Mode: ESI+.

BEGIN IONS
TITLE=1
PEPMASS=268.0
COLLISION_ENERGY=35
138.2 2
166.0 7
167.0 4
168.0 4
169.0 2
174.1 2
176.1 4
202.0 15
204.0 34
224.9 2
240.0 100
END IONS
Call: Reads as inorganic or metal-containing ion. This scan alone may not settle the call. RT = 56.7 min

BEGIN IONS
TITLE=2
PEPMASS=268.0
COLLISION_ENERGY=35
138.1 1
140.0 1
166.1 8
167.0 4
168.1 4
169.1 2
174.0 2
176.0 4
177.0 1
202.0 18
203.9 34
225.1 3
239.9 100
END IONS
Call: Reads as inorganic or metal-containing ion. RT = 56.6 min

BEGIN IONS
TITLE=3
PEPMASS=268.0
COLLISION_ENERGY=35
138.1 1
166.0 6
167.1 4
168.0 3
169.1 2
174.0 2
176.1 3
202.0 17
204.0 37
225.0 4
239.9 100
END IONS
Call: Reads as inorganic or metal-containing ion. RT = 56.9 min

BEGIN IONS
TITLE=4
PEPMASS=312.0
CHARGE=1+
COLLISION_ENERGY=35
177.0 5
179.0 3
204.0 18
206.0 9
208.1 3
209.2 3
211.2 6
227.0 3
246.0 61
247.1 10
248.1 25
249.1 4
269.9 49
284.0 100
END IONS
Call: Reads as inorganic or metal-containing ion. This scan alone may not settle the call. RT = 56.7 min

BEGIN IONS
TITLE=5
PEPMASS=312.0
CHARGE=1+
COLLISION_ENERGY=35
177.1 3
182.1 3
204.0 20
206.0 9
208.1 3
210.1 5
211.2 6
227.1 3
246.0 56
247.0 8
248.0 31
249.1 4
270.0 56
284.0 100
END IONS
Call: Reads as inorganic or metal-containing ion. This scan alone may not settle the call. RT = 56.6 min

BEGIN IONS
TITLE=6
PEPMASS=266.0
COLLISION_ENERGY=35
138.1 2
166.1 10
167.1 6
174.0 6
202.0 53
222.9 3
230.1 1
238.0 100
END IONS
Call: Reads as inorganic or metal-containing ion. This scan alone may not settle the call. RT = 56.7 min

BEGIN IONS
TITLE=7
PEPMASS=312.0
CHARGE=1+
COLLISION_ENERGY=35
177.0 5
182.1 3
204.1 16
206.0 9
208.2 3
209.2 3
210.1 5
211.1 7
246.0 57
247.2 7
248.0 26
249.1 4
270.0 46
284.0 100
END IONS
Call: Reads as inorganic or metal-containing ion. This scan alone may not settle the call. RT = 56.6 min

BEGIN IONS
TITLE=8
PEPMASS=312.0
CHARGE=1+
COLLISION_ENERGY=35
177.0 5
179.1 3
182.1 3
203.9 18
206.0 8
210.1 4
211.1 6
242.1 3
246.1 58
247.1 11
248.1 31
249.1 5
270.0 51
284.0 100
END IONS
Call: Reads as inorganic or metal-containing ion. This scan alone may not settle the call. RT = 56.5 min

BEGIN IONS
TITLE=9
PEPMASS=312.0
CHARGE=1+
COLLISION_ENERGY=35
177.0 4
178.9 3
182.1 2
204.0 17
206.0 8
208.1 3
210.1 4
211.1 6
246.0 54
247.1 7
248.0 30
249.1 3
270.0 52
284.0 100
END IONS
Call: Reads as inorganic or metal-containing ion. This scan alone may not settle the call. RT = 56.8 min

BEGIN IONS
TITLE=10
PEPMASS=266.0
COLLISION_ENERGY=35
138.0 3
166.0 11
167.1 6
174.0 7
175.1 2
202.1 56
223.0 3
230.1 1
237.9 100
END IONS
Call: Reads as inorganic or metal-containing ion. This scan alone may not settle the call. RT = 56.6 min

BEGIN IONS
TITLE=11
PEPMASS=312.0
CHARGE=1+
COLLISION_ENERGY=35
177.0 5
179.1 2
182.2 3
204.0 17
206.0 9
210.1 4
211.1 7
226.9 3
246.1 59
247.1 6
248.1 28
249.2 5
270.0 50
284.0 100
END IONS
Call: Reads as inorganic or metal-containing ion. This scan alone may not settle the call. RT = 56.8 min

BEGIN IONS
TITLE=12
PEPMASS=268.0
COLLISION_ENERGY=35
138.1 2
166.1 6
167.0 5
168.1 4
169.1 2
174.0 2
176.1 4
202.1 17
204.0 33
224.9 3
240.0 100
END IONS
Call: Reads as inorganic or metal-containing ion. This scan alone may not settle the call. RT = 56.5 min

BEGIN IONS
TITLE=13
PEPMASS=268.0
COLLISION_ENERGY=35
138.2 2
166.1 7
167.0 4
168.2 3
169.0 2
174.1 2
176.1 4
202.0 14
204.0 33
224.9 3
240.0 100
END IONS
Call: Reads as inorganic or metal-containing ion. RT = 56.4 min

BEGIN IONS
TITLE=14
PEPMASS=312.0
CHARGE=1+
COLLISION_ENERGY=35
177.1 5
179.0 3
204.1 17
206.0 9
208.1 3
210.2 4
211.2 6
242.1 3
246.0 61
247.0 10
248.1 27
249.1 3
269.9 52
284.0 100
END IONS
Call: Reads as inorganic or metal-containing ion. This scan alone may not settle the call. RT = 56.7 min

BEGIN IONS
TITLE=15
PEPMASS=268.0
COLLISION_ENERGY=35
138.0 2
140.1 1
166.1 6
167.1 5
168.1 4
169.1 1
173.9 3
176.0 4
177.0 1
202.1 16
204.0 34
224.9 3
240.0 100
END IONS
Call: Reads as inorganic or metal-containing ion. This scan alone may not settle the call. RT = 56.5 min

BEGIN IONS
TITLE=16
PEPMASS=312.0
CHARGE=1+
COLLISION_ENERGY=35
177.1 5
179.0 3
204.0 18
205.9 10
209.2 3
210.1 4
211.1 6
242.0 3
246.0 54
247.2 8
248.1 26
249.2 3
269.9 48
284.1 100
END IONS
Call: Reads as inorganic or metal-containing ion. This scan alone may not settle the call. RT = 56.7 min

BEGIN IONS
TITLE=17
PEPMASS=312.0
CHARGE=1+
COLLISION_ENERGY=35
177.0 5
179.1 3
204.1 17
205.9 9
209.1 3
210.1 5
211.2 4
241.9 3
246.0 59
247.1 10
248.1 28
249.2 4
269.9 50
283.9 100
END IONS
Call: Reads as inorganic or metal-containing ion. This scan alone may not settle the call. RT = 56.7 min

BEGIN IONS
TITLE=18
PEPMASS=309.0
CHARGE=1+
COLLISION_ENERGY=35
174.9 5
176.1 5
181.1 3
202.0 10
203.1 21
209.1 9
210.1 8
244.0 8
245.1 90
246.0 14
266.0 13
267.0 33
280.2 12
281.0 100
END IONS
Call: Reads as siloxane background ion. This scan alone may not settle the call. RT = 56.6 min

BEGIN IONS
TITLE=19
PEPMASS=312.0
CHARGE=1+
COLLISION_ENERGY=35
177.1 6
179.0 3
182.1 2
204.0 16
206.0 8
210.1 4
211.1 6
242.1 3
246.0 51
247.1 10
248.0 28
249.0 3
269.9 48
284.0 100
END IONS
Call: Reads as inorganic or metal-containing ion. This scan alone may not settle the call. RT = 56.5 min

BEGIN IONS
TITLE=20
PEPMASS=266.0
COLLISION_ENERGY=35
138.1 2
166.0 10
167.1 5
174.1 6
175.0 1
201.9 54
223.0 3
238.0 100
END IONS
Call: Reads as inorganic or metal-containing ion. RT = 56.9 min

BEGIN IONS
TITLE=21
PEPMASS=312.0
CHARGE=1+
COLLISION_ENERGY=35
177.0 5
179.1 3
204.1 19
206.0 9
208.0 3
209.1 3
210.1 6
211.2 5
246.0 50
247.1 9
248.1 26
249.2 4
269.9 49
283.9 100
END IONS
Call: Reads as metal adduct ion. This scan alone may not settle the call. RT = 56.8 min

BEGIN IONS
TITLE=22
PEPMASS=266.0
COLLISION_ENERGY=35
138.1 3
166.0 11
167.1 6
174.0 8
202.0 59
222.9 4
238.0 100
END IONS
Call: Reads as inorganic or metal-containing ion. RT = 56.7 min

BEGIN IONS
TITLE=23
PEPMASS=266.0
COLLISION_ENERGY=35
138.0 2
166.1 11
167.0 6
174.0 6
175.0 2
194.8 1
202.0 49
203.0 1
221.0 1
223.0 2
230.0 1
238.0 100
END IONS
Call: Reads as inorganic or metal-containing ion. This scan alone may not settle the call. RT = 56.8 min

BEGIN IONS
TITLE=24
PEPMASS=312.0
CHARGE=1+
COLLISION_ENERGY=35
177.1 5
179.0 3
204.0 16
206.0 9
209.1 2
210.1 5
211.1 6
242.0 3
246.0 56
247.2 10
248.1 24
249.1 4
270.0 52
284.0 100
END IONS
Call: Reads as inorganic or metal-containing ion. This scan alone may not settle the call. RT = 56.6 min

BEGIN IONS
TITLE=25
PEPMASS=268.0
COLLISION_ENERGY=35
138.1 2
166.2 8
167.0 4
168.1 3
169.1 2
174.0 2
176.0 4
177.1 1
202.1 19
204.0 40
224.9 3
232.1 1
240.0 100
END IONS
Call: Reads as inorganic or metal-containing ion. This scan alone may not settle the call. RT = 56.8 min

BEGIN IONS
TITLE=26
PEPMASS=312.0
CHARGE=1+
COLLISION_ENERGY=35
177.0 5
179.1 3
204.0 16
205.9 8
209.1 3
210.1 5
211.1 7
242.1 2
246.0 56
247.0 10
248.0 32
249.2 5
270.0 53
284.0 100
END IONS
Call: Reads as inorganic or metal-containing ion. This scan alone may not settle the call. RT = 56.8 min

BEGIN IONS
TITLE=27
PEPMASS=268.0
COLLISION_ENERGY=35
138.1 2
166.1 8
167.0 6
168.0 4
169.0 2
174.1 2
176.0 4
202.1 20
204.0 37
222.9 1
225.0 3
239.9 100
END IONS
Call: Reads as inorganic or metal-containing ion. This scan alone may not settle the call. RT = 56.8 min

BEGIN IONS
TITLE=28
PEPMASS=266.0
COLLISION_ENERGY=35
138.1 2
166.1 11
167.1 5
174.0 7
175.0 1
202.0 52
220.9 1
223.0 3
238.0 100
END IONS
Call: Reads as inorganic or metal-containing ion. This scan alone may not settle the call. RT = 56.7 min

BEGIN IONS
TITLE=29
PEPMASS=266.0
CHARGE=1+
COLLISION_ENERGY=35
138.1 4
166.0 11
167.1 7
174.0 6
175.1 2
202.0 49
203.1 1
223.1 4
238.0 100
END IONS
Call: Reads as inorganic or metal-containing ion. This scan alone may not settle the call. RT = 56.8 min

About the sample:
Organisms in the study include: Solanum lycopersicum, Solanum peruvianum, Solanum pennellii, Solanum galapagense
Acquired on: LTQ-FT (Thermo Fisher Scientific)
Run details: organism: Solanum peruvianum; tissue: fruit; cultivar: LA3858
Data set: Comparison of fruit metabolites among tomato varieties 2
